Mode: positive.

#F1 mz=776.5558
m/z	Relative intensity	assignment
776.558	39	precursor
774.538	40
773.534	16
734.510	15	C42H73NO7P+ (loss of C3H6)
733.511	19	C43H74O7P+ (loss of C2H5N)
731.498	13	C43H72O7P+ (loss of C2H7N)
389.317	15
184.073	100
164.007	41
138.979	12	C2H4O5P+
Which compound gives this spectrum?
Best ion formula, uncertain: C45H79NO7P+. RT = 12.5 min

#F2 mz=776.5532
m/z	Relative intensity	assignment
776.555	16	precursor
774.544	28
773.526	16
772.527	12
733.521	25	C43H74O7P+ (loss of C2H5N)
339.301	11	C25H39+
185.074	11
184.072	100
164.007	48
123.079	13	C8H11O+
What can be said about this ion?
Best ion formula, uncertain: C45H79NO7P+. This scan alone may not settle the call. RT = 12.5 min

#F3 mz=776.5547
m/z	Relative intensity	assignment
776.547	21
774.623	13
774.545	33
773.517	11
772.524	12
733.504	23
731.499	22	C43H72O7P+ (loss of C2H7N)
634.522	12
184.074	100
175.136	11
Which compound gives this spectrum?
Best ion formula, uncertain: C45H79NO7P+. RT = 12.6 min

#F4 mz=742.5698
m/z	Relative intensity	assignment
742.573	23	precursor
683.495	19	C37H73NaO7P+ (loss of C3H9N)
670.611	10
605.546	20
604.528	14
603.530	13
559.495	10
537.521	13	C35H69O3+
195.006	9
184.073	100
Annotation?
Best ion formula, uncertain: C40H82NNaO7P+. Another ion of the same compound would help confirm this. RT = 12.7 min

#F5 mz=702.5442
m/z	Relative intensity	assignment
562.515	13	C36H68NO3+ (loss of C3H9O4P)
561.520	22	C37H69O3+ (loss of C2H8NO4P)
439.243	6
397.176	6
364.266	27
340.294	30
339.289	100	C21H39O3+
337.273	12	C21H37O3+
284.287	6
279.270	7	C19H35O+
Which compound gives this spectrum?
A weak lead: PE O-34:2, C39H76NO7P, [M+H]+. RT = 12.8 min

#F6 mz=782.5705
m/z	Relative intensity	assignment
782.567	25	precursor
724.492	12	C40H71NO8P+ (loss of C4H10)
723.492	21	C41H72O8P+ (loss of C3H9N)
601.515	10	C39H69O4+ (loss of C5H12NO4P)
600.498	9	C38H66NO4+ (loss of C6H15O4P)
599.492	16
363.287	14	C23H39O3+
184.072	100
146.981	17
132.991	11
What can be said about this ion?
Likely the lipid PC 36:4 (C44H80NO8P, [M+H]+). RT = 13.0 min

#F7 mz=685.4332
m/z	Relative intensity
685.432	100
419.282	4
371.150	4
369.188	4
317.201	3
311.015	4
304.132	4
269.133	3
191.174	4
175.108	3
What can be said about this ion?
Best ion formula, uncertain: C42H63NaO4P+. This scan alone may not settle the call. RT = 13.0 min

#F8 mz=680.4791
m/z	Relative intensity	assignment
664.453	15	C41H63NO4P+ (loss of CH4)
663.454	31	C42H64O4P+ (loss of NH3)
608.393	35
607.391	100	C38H56O4P+ (loss of C4H11N)
552.336	33
551.330	89	C34H48O4P+ (loss of C8H19N)
497.270	13
496.266	16
495.264	100	C30H40O4P+ (loss of C12H27N)
439.204	16	C26H32O4P+
Best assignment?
Tentatively Tris(2,4-di-tert-butylphenyl)phosphate, CC(C)(C)c1ccc(OP(=O)(Oc2ccc(C(C)(C)C)cc2C(C)(C)C)Oc2ccc(C(C)(C)C)cc2C(C)(C)C)c(C(C)(C)C)c1 (C42H63O4P, [M+NH4]+). Likely class: Organic phosphoric acids and derivatives. RT = 13.0 min.
Structure candidates for C42H63O4P [M+NH4]+, most likely first: Tris(2,4-di-tert-butylphenyl)phosphate, CC(C)(C)c1ccc(OP(=O)(Oc2ccc(C(C)(C)C)cc2C(C)(C)C)Oc2ccc(C(C)(C)C)cc2C(C)(C)C)c(C(C)(C)C)c1 (62%) | not listed (38%)

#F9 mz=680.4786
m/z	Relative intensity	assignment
664.456	23
663.452	52	C42H64O4P+ (loss of NH3)
609.396	9
608.396	38
607.388	98	C38H56O4P+ (loss of C4H11N)
552.328	39
551.327	100	C34H48O4P+ (loss of C8H19N)
496.268	29
495.266	97	C30H40O4P+ (loss of C12H27N)
439.201	14	C26H32O4P+
What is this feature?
Likely Tris(2,4-di-tert-butylphenyl)phosphate, CC(C)(C)c1ccc(OP(=O)(Oc2ccc(C(C)(C)C)cc2C(C)(C)C)Oc2ccc(C(C)(C)C)cc2C(C)(C)C)c(C(C)(C)C)c1 or a close isomer (C42H63O4P, [M+NH4]+). RT = 13.0 min.
Structure candidates for C42H63O4P [M+NH4]+, most likely first: Tris(2,4-di-tert-butylphenyl)phosphate, CC(C)(C)c1ccc(OP(=O)(Oc2ccc(C(C)(C)C)cc2C(C)(C)C)Oc2ccc(C(C)(C)C)cc2C(C)(C)C)c(C(C)(C)C)c1 (45%) | not listed (55%)

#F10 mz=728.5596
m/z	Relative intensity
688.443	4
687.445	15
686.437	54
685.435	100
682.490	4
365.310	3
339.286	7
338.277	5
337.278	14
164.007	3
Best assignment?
Best ion formula, uncertain: C41H79NO7P+. Some main peaks are unassigned, so the spectrum may be mixed. RT = 13.1 min

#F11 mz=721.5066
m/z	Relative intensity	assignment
685.432	30
681.499	19	C43H70O4P+ (loss of CN2)
663.454	36	C42H64O4P+ (loss of C2H6N2)
607.387	43	C38H56O4P+ (loss of C6H14N2)
577.520	21
552.331	13
551.332	39	C34H48O4P+ (loss of C10H22N2)
495.265	26	C30H40O4P+
184.073	100
164.006	18
What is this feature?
Best ion formula, uncertain: C44H70N2O4P+. Another ion of the same compound would help confirm this. RT = 13.1 min

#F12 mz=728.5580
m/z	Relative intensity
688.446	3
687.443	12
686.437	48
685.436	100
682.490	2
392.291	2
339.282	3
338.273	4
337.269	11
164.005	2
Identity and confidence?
Best ion formula, uncertain: C41H79NO7P+. Some main peaks are unassigned, so the spectrum may be mixed. RT = 13.1 min

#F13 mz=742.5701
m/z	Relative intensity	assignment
742.570	16	precursor
683.500	20	C39H72O7P+ (loss of C3H9N)
605.549	30	C39H73O4+ (loss of C3H8NO3P)
604.536	10
603.534	32	C39H71O4+ (loss of C3H10NO3P)
537.524	7	C35H69O3+
195.001	4
184.072	100
182.025	4
164.010	8	C4H7NO4P+
Which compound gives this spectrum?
Likely the lipid PC O-34:3 (C42H80NO7P, [M+H]+). This scan alone may not settle the call. RT = 13.1 min

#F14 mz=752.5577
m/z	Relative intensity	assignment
750.535	33
707.502	38	C41H72O7P+ (loss of C2H7N)
613.555	29	C41H73O3+ (loss of C2H6NO4P)
393.298	19	C24H41O4+
392.293	29
362.274	44
361.275	100
337.273	18	C21H37O3+
307.300	24	C21H39O+
164.008	23
What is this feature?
Best ion formula, uncertain: C43H79NO7P+. Likely class: Glycerophospholipids. RT = 13.2 min

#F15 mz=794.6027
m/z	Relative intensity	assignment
794.601	56	precursor
736.534	19
735.530	46	C43H76O7P+ (loss of C3H9N)
655.558	13
607.555	24
606.557	38
605.550	31	C39H73O4+ (loss of C7H12NO3P)
603.531	18	C39H71O4+ (loss of C7H14NO3P)
195.004	30	C5H8O6P+
184.073	100
What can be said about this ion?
A weak lead: PC O-38:5, C46H84NO7P, [M+H]+. RT = 13.2 min

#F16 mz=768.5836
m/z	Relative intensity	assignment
768.583	45	precursor
710.514	20
709.512	49	C41H74O7P+ (loss of C3H9N)
627.531	14
564.541	13
563.539	15	C37H71O3+
195.003	19
184.074	100
164.006	26
146.980	17
Best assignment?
Best ion formula, uncertain: C44H83NO7P+. This scan alone may not settle the call. RT = 13.2 min

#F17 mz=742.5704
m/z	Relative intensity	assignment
742.569	12	precursor
684.503	6
683.495	19	C39H72O7P+ (loss of C3H9N)
605.549	14	C39H73O4+ (loss of C3H8NO3P)
604.532	8
603.532	23	C39H71O4+ (loss of C3H10NO3P)
537.530	5
267.262	4
184.073	100
146.980	9
Annotation?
Likely the lipid PC O-34:3 (C42H80NO7P, [M+H]+). RT = 13.2 min

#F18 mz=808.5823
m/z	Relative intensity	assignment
808.580	93	precursor
751.521	41	C41H77NaO8P+ (loss of C3H7N)
749.508	47	C41H75NaO8P+ (loss of C3H9N)
627.533	42
625.520	46
605.550	28
603.537	30	C39H71O4+
207.998	100	C3H8NNaO6P+
184.072	93
146.981	82	C2H5NaO4P+
What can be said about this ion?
Best ion formula, uncertain: C44H84NNaO8P+. RT = 13.2 min

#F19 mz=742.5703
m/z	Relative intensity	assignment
742.573	21	precursor
684.509	9
683.497	25	C39H72O7P+ (loss of C3H9N)
605.548	16	C39H73O4+ (loss of C3H8NO3P)
604.539	6	C35H75NO4P+ (loss of C7H6O3)
603.532	25	C39H71O4+ (loss of C3H10NO3P)
537.526	8
184.109	4
184.071	100
146.981	7
Annotation?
Likely the lipid PC O-34:3 (C42H80NO7P, [M+H]+). This scan alone may not settle the call. RT = 13.2 min

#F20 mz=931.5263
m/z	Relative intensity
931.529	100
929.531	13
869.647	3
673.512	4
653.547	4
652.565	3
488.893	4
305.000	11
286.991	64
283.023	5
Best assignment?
A weak lead: PI 40:7, C49H81O13P, [M+Na]+. RT = 13.2 min

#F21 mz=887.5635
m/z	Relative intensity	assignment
887.554	12
885.548	28
629.550	16
628.536	22
627.533	79
625.510	8
342.302	9
341.305	37	C21H41O3+
284.018	20
283.019	100
Identity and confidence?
A weak lead: PI 36:1, C45H85O13P, [M+Na]+. This scan alone may not settle the call. RT = 13.2 min

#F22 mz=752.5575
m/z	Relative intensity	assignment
392.286	17
362.275	29
361.272	100	C23H37O3+
339.294	20
338.275	15
337.271	22	C21H37O3+
307.305	15
269.231	14
185.079	14	C9H13O4+
184.076	22
What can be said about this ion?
Best ion formula, uncertain: C43H79NO7P+. Likely class: Glycerophospholipids. RT = 13.4 min

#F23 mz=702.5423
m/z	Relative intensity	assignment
608.636	7
561.536	13	C34H74O3P+ (loss of C5H3NO4)
364.262	7
340.288	25
339.288	100	C21H39O3+
313.267	13
279.261	7
265.241	10
186.087	6
86.098	7
Annotation?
Ion C39H77NO7P+, likely [M+NH4]+ of C39H73O7P; structure open. Likely class: Glycerophospholipids. RT = 13.4 min

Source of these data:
Organism or sample type: Homo sapiens
Acquired on: maXis
Sample metadata: extract: ethyl acetate and methanol; clinical group: cystic fibrosis; material: sputum; method: Bruker maXis Impact II, C18 reversed-phase LC-MS/MS
Data set: Longitudinal CF Sputum Samples
